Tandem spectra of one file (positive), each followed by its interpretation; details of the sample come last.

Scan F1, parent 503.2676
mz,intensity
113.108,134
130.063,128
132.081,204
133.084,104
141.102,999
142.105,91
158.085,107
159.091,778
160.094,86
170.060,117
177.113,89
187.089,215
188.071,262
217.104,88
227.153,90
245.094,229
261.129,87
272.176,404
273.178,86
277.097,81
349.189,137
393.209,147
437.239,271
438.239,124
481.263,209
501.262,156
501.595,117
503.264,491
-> By mass alone: 159.091 C10H11N2+, 141.102 C7H13N2O+, 132.081 C9H10N+, 113.108 C6H13N2+. Commonly read as 159.091 (tryptophan immonium), though other structures fit. Retention 243 s.

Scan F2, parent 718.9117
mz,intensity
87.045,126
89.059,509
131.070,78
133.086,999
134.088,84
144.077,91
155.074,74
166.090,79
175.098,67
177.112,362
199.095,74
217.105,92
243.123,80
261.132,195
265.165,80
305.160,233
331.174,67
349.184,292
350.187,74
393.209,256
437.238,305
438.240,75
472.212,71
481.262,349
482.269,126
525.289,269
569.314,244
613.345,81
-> By mass alone: 144.077 C5H10N3O2+, 133.086 C6H13O3+, 131.070 C6H11O3+, 89.059 C4H9O2+. Commonly read as 133.086 (polyethylene glycol unit), 89.059 (polyethylene glycol unit), though other structures fit. Retention 240 s.

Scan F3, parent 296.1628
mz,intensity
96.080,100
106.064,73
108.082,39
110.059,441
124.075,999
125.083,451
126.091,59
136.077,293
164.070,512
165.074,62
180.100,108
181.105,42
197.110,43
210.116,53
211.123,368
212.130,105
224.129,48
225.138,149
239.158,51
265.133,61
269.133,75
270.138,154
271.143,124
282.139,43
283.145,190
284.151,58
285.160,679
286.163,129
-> By mass alone: 126.091 C7H12NO+, 124.075 C7H10NO+, 96.080 C6H10N+. Retention 247 s.

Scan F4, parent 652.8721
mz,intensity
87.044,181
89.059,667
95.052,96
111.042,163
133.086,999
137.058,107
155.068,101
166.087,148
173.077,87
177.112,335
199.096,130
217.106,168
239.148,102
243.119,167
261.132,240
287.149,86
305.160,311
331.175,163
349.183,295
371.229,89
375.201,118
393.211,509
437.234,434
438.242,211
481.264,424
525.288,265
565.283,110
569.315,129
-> By mass alone: 133.086 C6H13O3+, 89.059 C4H9O2+, 87.044 C4H7O2+. Commonly read as 133.086 (polyethylene glycol unit), 89.059 (polyethylene glycol unit), though other structures fit. Retention 234 s.

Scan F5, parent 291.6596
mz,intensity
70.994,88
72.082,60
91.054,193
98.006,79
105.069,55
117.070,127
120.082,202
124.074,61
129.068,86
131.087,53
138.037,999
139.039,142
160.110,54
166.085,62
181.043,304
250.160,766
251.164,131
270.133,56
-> By mass alone: 91.054 C7H7+. Commonly read as 91.054 (benzyl or tropylium), though other structures fit. Retention 249 s.

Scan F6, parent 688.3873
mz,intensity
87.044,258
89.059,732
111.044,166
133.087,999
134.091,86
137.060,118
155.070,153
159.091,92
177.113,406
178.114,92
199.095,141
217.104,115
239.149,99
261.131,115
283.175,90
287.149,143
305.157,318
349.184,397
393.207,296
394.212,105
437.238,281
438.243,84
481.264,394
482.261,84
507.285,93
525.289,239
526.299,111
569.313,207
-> By mass alone: 155.070 C8H11O3+, 111.044 C6H7O2+, 89.059 C4H9O2+, 87.044 C4H7O2+. Commonly read as 89.059 (polyethylene glycol unit), though other structures fit. Retention 239 s.

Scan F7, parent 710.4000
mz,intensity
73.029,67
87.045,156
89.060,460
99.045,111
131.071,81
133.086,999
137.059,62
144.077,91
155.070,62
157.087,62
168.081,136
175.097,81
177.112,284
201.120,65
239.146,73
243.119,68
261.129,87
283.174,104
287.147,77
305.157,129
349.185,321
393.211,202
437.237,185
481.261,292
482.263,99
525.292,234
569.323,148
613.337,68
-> By mass alone: 155.070 C8H11O3+, 144.077 C5H10N3O2+, 133.086 C6H13O3+, 99.045 C5H7O2+, 89.060 C4H9O2+. Commonly read as 133.086 (polyethylene glycol unit), 89.060 (polyethylene glycol unit), though other structures fit. Retention 241 s.

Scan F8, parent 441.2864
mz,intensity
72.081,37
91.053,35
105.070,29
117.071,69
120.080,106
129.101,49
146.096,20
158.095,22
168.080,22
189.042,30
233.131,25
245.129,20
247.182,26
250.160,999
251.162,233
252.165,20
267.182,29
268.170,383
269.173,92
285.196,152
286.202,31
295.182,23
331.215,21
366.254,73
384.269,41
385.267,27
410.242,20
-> C25H37N4O3+; most likely C25H36N4O3 as [M+H]+. No structure assigned. Likely class: Carboxylic acids and derivatives. Estimated probability 0.89. Retention 234 s.
Structure candidates for C25H36N4O3 [M+H]+, most likely first: CNC(=O)NC(C(=O)NC(Cc1ccccc1)CC(O)C(N)Cc1ccccc1)C(C)C (in silico), p=0.17 | not listed, p=0.83
Assigned peaks: m/z 120.080 C8H10N+ | m/z 129.101 C6H13N2O+ | m/z 250.160 C18H20N+ | m/z 268.170 C18H22NO+ | m/z 285.196 C18H25N2O+ | m/z 366.254 C23H32N3O+ (C2H5NO2 lost)

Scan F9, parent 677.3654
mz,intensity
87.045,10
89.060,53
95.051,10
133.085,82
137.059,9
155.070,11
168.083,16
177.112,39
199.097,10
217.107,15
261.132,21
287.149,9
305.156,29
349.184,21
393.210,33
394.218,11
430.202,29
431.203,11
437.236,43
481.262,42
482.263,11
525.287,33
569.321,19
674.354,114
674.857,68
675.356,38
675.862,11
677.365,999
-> By mass alone: 155.070 C8H11O3+, 89.060 C4H9O2+. Commonly read as 89.060 (polyethylene glycol unit), though other structures fit. Retention 237 s.

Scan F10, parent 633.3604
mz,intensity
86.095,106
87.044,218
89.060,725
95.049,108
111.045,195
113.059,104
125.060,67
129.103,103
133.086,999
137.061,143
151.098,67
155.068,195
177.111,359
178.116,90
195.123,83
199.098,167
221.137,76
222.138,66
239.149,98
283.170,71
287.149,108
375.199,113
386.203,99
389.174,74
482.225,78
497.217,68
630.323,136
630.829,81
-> By mass alone: 151.098 C7H11N4+, 133.086 C6H13O3+, 129.103 C6H13N2O+, 125.060 C7H9O2+, 95.049 C6H7O+, 89.060 C4H9O2+, 87.044 C4H7O2+. Commonly read as 133.086 (polyethylene glycol unit), 89.060 (polyethylene glycol unit), though other structures fit. Retention 234 s.

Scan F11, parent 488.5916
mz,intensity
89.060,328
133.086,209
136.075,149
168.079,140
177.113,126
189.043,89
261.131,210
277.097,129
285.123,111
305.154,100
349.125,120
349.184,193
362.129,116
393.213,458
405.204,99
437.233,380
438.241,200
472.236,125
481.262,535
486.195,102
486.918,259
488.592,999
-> By mass alone: 136.075 C8H10NO+, 133.086 C6H13O3+, 89.060 C4H9O2+. Commonly read as 136.075 (tyrosine immonium), 133.086 (polyethylene glycol unit), 89.060 (polyethylene glycol unit), though other structures fit. Retention 241 s.

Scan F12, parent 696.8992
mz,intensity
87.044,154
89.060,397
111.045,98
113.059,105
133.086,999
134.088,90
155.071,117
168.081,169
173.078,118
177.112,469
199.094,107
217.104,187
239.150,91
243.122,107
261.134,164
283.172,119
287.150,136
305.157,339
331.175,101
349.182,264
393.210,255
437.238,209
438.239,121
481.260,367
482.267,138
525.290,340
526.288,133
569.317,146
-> By mass alone: 133.086 C6H13O3+, 111.045 C6H7O2+, 89.060 C4H9O2+, 87.044 C4H7O2+. Commonly read as 133.086 (polyethylene glycol unit), 89.060 (polyethylene glycol unit), though other structures fit. Retention 238 s.

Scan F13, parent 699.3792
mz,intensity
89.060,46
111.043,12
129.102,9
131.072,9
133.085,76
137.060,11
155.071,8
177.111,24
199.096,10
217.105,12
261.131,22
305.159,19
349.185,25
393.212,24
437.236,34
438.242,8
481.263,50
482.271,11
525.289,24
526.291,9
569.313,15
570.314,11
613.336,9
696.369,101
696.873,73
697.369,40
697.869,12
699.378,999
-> By mass alone: 155.071 C8H11O3+, 133.085 C6H13O3+, 129.102 C6H13N2O+, 89.060 C4H9O2+. Commonly read as 133.085 (polyethylene glycol unit), 89.060 (polyethylene glycol unit), though other structures fit. Retention 238 s.

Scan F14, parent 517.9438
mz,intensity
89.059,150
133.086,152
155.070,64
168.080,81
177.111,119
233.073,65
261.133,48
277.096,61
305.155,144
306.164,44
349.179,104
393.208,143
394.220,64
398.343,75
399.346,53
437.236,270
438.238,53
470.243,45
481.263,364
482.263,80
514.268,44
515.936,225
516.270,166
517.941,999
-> By mass alone: 155.070 C8H11O3+, 133.086 C6H13O3+, 89.059 C4H9O2+. Commonly read as 133.086 (polyethylene glycol unit), 89.059 (polyethylene glycol unit), though other structures fit. Retention 244 s.

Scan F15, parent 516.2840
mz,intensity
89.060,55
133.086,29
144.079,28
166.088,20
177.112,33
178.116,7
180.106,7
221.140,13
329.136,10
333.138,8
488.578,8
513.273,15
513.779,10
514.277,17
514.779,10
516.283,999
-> By mass alone: 133.086 C6H13O3+, 89.060 C4H9O2+. Commonly read as 133.086 (polyethylene glycol unit), 89.060 (polyethylene glycol unit), though other structures fit. Retention 235 s.

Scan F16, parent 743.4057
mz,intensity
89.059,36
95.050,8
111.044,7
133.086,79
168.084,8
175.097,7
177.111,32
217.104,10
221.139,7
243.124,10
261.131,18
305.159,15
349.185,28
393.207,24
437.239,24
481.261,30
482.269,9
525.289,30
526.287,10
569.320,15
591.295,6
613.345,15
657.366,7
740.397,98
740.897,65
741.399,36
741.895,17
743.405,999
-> By mass alone: 133.086 C6H13O3+, 111.044 C6H7O2+, 95.050 C6H7O+. Commonly read as 133.086 (polyethylene glycol unit), though other structures fit. Retention 242 s.

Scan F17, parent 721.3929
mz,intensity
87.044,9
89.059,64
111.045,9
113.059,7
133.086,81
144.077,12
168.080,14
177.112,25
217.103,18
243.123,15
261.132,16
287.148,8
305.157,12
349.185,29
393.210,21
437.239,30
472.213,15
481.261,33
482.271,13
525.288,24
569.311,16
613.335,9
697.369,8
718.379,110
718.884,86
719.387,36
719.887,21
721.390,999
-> By mass alone: 133.086 C6H13O3+, 113.059 C6H9O2+, 89.059 C4H9O2+, 87.044 C4H7O2+. Commonly read as 133.086 (polyethylene glycol unit), 89.059 (polyethylene glycol unit), though other structures fit. Retention 240 s.

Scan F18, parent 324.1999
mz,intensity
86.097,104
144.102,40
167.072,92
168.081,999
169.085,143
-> By mass alone: 86.097 C5H12N+. Ranked ion formulas (unconfirmed): C18H30NO2S+, score 0.23. Retention 247 s.

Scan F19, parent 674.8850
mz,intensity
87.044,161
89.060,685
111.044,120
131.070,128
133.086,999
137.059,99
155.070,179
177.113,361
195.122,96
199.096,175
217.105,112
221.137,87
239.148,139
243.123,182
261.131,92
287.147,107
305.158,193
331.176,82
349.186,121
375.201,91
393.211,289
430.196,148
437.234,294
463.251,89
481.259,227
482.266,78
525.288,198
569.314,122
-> By mass alone: 155.070 C8H11O3+, 133.086 C6H13O3+, 131.070 C6H11O3+, 111.044 C6H7O2+, 89.060 C4H9O2+, 87.044 C4H7O2+. Commonly read as 133.086 (polyethylene glycol unit), 89.060 (polyethylene glycol unit), though other structures fit. Retention 237 s.

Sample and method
Species: Homo sapiens
Acquired on: maXis
Study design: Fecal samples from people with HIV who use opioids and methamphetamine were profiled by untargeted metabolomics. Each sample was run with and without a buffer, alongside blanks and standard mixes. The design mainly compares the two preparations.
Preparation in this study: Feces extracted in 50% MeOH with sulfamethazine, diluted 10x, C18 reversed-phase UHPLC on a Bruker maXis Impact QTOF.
Sample: clinical group: HIV infection with opioid and methamphetamine addiction; treatment: with buffer; extract: 50% methanol; material: feces; method: C18 RP-UHPLC, Bruker maXis Impact
Project: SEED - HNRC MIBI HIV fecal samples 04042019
